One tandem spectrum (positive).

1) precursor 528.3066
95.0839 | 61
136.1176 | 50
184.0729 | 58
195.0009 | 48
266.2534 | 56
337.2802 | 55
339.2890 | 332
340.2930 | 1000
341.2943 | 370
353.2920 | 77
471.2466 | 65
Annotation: Tentative composition C27H47NO7P+. This scan alone may not settle the call. tR 414 s.

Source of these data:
Source given for the study: food metagenome
MS platform: maXis
Extract: ethanol
Material: food and beverage
Method: C18 RP-UHPLC, Bruker maXis Impact Q-TOF, positive mode LC-MS/MS
Study: Global Foodomics dataset 3500
